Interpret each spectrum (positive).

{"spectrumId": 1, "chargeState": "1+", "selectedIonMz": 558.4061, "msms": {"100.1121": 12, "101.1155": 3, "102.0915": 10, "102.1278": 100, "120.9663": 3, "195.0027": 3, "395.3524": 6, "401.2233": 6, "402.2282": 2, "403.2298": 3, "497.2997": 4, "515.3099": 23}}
Low-mass fragments fit 102.1278 C6H16N+, 100.1121 C6H14N+. It comes off at 31.4 min.

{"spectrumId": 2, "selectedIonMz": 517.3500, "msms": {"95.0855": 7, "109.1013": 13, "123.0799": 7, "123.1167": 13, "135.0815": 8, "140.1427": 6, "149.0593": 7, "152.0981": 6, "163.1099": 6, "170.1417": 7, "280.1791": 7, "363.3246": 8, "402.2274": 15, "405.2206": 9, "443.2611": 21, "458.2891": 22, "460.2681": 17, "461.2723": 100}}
Low-mass fragments fit 140.1427 C9H18N+, 135.0815 C9H11O+, 123.1167 C9H15+, 109.1013 C8H13+, 95.0855 C7H11+. It comes off at 31.5 min.

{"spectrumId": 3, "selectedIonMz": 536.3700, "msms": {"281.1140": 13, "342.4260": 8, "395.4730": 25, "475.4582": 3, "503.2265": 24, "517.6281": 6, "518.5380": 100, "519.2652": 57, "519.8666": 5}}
Composition C27H55NO7P+; not identified further. This scan alone may not settle the call. Much of the strong signal is not assigned to this ion. It comes off at 31.7 min.

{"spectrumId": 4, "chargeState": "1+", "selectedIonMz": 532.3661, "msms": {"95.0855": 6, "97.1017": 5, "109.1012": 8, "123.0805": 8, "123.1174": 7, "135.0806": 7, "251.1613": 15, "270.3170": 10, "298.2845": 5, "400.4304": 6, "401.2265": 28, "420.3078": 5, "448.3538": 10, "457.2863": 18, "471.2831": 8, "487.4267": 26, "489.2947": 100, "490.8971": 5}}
Low-mass fragments fit 123.1174 C9H15+, 109.1012 C8H13+, 97.1017 C7H13+, 95.0855 C7H11+. It comes off at 31.4 min.

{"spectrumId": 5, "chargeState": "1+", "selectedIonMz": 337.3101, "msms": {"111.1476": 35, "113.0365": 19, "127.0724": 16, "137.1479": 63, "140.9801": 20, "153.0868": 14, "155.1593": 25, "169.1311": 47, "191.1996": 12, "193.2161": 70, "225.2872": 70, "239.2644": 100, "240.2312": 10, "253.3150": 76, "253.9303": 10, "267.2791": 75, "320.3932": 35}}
Composition C22H41O2+; not identified further. This scan alone may not settle the call. Much of the strong signal is not assigned to this ion. It comes off at 31.7 min.

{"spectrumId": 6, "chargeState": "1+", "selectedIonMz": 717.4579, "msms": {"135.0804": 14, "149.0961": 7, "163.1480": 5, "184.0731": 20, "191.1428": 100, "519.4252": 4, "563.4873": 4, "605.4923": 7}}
Likely Antioxidant TH-1790, Cc1cc(C(C)(C)C)c(O)c(C)c1Cn1c(=O)n(Cc2c(C)cc(C(C)(C)C)c(O)c2C)c(=O)n(Cc2c(C)cc(C(C)(C)C)c(O)c2C)c1=O (C42H57N3O6, [M+NH4]+). Confidence 0.81. It comes off at 31.9 min.
Possible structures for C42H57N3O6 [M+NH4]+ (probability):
  Antioxidant TH-1790, Cc1cc(C(C)(C)C)c(O)c(C)c1Cn1c(=O)n(Cc2c(C)cc(C(C)(C)C)c(O)c2C)c(=O)n(Cc2c(C)cc(C(C)(C)C)c(O)c2C)c1=O, p=0.81
  something else, p=0.19
Assigned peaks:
  135.0804: C9H11O+
  149.0961: C10H13O+
  163.1480: C12H19+
  191.1428: C13H19O+

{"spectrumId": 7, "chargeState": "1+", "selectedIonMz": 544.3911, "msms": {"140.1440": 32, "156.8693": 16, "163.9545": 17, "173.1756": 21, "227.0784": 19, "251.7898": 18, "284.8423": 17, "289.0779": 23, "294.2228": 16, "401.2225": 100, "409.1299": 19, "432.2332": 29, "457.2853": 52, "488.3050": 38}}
Low-mass fragments fit 173.1756 C8H21N4+, 140.1440 C9H18N+. It comes off at 31.6 min.

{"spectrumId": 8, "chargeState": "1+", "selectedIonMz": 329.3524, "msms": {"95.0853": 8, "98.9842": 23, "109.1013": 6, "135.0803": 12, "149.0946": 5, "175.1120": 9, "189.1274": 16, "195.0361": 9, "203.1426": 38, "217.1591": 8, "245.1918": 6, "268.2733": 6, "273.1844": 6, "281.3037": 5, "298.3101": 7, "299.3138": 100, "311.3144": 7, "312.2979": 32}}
Low-mass fragments fit 109.1013 C8H13+, 95.0853 C7H11+. It comes off at 31.8 min.

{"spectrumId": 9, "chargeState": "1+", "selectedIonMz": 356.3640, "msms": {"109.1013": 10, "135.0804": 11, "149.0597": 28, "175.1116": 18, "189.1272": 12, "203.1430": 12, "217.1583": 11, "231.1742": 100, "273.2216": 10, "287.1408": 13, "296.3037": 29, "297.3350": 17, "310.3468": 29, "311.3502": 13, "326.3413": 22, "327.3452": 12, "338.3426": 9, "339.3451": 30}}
Low-mass fragments fit 109.1013 C8H13+. It comes off at 32.3 min.

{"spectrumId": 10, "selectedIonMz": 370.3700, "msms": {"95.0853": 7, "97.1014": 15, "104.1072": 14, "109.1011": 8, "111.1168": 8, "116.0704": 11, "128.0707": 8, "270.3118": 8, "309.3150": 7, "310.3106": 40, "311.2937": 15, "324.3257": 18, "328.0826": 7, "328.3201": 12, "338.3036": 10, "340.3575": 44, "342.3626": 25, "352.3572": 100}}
Best ion formula, uncertain: C23H48NO2+. Confidence 0.63. It comes off at 31.4 min.
Assigned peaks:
  95.0853: C7H11+
  97.1014: C7H13+
  104.1072: C5H14NO+
  109.1011: C8H13+
  111.1168: C8H15+
  116.0704: C5H10NO2+
  309.3150: C21H41O+ (loss of C2H7NO)
  310.3106: C20H40NO+ (loss of C3H8O)
  311.2937: C20H39O2+ (loss of C3H9N)
  324.3257: C21H42NO+ (loss of C2H6O)
  328.3201: C20H42NO2+ (loss of C3H6)
  340.3575: C22H46NO+ (loss of CH2O)
  352.3572: C23H46NO+ (loss of H2O)

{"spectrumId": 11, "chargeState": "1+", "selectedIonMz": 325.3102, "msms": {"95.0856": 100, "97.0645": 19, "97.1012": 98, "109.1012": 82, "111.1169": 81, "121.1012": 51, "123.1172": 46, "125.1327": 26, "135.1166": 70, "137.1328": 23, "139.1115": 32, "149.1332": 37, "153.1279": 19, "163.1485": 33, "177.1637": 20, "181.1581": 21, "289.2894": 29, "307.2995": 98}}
Ion C21H41O2+, likely [M+H]+ of C21H40O2; structure open. Class: Fatty Acyls. Confidence 0.92. It comes off at 31.9 min.
Assigned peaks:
  95.0856: C7H11+
  97.0645: C6H9O+
  97.1012: C7H13+
  109.1012: C8H13+
  111.1169: C8H15+
  121.1012: C9H13+
  123.1172: C9H15+
  125.1327: C9H17+
  135.1166: C10H15+ (loss of C11H26O2)
  137.1328: C10H17+ (loss of C11H24O2)
  139.1115: C9H15O+ (loss of C12H26O)
  149.1332: C11H17+ (loss of C10H24O2)
  153.1279: C10H17O+ (loss of C11H24O)
  163.1485: C12H19+ (loss of C9H22O2)
  177.1637: C13H21+ (loss of C8H20O2)
  181.1581: C12H21O+ (loss of C9H20O)
  289.2894: C21H37+ (loss of 2 H2O)
  307.2995: C21H39O+ (loss of H2O)

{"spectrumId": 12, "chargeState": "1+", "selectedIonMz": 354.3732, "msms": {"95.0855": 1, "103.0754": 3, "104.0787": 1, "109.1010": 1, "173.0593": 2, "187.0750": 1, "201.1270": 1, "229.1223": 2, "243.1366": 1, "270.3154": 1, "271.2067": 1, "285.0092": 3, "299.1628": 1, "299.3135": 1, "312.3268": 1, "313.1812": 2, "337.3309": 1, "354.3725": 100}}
Best ion formula, uncertain: C23H48NO+. This scan alone may not settle the call. It comes off at 31.7 min.

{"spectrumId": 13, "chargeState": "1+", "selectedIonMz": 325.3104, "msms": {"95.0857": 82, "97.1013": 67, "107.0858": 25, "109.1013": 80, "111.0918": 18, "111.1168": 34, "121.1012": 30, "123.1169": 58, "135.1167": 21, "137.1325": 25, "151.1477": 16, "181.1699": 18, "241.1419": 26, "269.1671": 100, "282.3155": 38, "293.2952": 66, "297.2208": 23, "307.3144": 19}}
Ion C21H41O2+, likely [M+H]+ of C21H40O2; structure open. Confidence 0.83. It comes off at 30.9 min.
Assigned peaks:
  95.0857: C7H11+
  97.1013: C7H13+
  107.0858: C8H11+
  109.1013: C8H13+
  111.1168: C8H15+
  121.1012: C9H13+
  123.1169: C9H15+
  135.1167: C10H15+ (loss of C11H26O2)
  137.1325: C10H17+ (loss of C11H24O2)
  151.1477: C11H19+ (loss of C10H22O2)

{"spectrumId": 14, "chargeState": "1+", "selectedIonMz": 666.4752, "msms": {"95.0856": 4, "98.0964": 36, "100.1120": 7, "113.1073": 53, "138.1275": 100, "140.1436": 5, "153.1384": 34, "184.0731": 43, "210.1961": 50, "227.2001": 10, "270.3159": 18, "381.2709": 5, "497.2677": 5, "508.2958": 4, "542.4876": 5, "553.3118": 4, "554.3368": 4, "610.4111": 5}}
Low-mass fragments fit 153.1384 C9H17N2+, 138.1275 C9H16N+, 113.1073 C6H13N2+, 100.1120 C6H14N+, 98.0964 C6H12N+. It comes off at 31.3 min.

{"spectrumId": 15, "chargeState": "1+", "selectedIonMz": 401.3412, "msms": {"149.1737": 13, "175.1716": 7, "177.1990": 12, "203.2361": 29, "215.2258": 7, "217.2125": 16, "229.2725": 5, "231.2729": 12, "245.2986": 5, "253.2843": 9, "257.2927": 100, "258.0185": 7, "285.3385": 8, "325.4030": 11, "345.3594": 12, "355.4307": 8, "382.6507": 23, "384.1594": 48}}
Composition C27H45O2+; not identified further. This scan alone may not settle the call. Much of the strong signal is not assigned to this ion. It comes off at 32.2 min.

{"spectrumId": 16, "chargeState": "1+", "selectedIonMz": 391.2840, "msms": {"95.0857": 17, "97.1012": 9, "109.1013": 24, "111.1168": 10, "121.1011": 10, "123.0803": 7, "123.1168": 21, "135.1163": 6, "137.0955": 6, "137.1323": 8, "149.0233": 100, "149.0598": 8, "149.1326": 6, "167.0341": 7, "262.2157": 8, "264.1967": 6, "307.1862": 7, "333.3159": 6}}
Ion C24H39O4+, likely [M+H]+ of C24H38O4; structure open. Class: Benzene and substituted derivatives. Confidence 0.80. It comes off at 32.3 min.
Assigned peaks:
  95.0857: C7H11+
  97.1012: C7H13+
  109.1013: C8H13+
  111.1168: C8H15+
  121.1011: C9H13+
  123.0803: C8H11O+
  123.1168: C9H15+
  135.1163: C10H15+
  137.0955: C9H13O+
  137.1323: C10H17+
  149.0233: C8H5O3+
  149.0598: C9H9O2+
  149.1326: C11H17+
  167.0341: C8H7O4+

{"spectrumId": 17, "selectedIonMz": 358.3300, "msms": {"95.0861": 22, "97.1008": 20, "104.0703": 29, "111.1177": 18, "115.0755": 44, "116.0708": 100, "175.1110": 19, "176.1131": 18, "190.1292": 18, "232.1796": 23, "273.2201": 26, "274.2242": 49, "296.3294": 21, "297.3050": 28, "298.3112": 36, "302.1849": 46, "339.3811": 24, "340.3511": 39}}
Neutral losses: C2H4O2 to 298.3112. Low-mass fragments fit 116.0708 C5H10NO2+, 111.1177 C8H15+, 104.0703 C4H10NO2+, 97.1008 C7H13+, 95.0861 C7H11+. It comes off at 31.0 min.

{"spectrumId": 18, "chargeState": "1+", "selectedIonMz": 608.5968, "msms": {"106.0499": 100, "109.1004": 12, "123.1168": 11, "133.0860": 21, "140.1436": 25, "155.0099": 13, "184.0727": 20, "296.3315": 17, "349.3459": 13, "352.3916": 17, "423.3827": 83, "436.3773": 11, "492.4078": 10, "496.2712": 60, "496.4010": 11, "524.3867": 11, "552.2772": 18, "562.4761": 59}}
Best ion formula, uncertain: C39H78NO3+. This scan alone may not settle the call. Confidence 0.77. It comes off at 32.0 min.
Assigned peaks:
  106.0499: C3H8NO3+
  109.1004: C8H13+
  123.1168: C9H15+
  140.1436: C9H18N+
  296.3315: C20H42N+
  349.3459: C24H45O+
  352.3916: C24H50N+
  423.3827: C27H51O3+ (loss of C12H27N)

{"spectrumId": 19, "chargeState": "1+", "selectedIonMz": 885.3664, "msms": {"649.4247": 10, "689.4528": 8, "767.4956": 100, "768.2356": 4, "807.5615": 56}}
Best ion formula, uncertain: C53H59O8P2+. This scan alone may not settle the call. Much of the strong signal is not assigned to this ion. It comes off at 32.1 min.

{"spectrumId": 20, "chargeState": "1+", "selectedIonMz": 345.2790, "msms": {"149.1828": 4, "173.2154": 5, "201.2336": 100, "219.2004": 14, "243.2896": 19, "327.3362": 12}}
Composition C23H37O2+; not identified further. This scan alone may not settle the call. Much of the strong signal is not assigned to this ion. It comes off at 31.9 min.

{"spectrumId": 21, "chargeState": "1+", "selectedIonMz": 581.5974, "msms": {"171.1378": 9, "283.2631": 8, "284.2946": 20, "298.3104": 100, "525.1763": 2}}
Candidate ion formulas, none certain: C37H77N2O2+, score 0.42. It comes off at 31.9 min.

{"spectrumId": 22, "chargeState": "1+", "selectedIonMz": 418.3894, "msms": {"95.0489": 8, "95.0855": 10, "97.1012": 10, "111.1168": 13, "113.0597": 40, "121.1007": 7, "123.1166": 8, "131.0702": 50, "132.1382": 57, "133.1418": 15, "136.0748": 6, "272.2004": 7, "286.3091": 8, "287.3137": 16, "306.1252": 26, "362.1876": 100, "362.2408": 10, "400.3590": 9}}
Low-mass fragments fit 132.1382 C7H18NO+, 123.1166 C9H15+, 121.1007 C9H13+, 111.1168 C8H15+, 97.1012 C7H13+, 95.0855 C7H11+. It comes off at 31.7 min.

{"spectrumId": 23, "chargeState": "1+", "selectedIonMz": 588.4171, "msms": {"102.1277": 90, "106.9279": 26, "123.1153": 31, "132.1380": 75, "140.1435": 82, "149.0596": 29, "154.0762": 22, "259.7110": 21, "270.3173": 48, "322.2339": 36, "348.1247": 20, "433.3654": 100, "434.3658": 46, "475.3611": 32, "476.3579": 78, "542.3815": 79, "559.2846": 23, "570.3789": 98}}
Low-mass fragments fit 140.1435 C9H18N+, 132.1380 C7H18NO+, 102.1277 C6H16N+. It comes off at 31.5 min.

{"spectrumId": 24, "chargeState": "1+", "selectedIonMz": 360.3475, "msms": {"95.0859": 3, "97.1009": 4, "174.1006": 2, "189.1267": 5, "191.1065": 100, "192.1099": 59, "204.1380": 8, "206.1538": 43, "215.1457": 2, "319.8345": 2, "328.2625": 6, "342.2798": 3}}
Best ion formula, uncertain: C21H46NO3+. This scan alone may not settle the call. It comes off at 31.3 min.

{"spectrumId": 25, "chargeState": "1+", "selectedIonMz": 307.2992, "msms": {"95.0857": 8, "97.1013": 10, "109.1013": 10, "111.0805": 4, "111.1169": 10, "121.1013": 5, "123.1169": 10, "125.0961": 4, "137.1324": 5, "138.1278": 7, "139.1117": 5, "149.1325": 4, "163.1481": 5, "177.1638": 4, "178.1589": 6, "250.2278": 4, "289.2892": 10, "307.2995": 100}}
Composition C21H39O+; not identified further. Confidence 1.00. It comes off at 31.2 min.
Assigned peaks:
  95.0857: C7H11+
  97.1013: C7H13+
  109.1013: C8H13+ (loss of C13H26O)
  111.0805: C7H11O+ (loss of C14H28)
  111.1169: C8H15+ (loss of C13H24O)
  121.1013: C9H13+ (loss of C12H26O)
  123.1169: C9H15+ (loss of C12H24O)
  125.0961: C8H13O+ (loss of C13H26)
  137.1324: C10H17+ (loss of C11H22O)
  139.1117: C9H15O+ (loss of C12H24)
  149.1325: C11H17+ (loss of C10H22O)
  163.1481: C12H19+ (loss of C9H20O)
  177.1638: C13H21+ (loss of C8H18O)
  289.2892: C21H37+ (loss of H2O)
  307.2995: C21H39O+ precursor

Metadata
Organism: Homo sapiens
Mass spectrometer: LTQ Orbitrap Velos
Sample: treatment: icMERS-CoV infection; time: 48 h; method: lipidomics LC-MS/MS positive mode, HSS T3 column, LTQ Orbitrap Velos; material: primary human airway epithelial cells
Title: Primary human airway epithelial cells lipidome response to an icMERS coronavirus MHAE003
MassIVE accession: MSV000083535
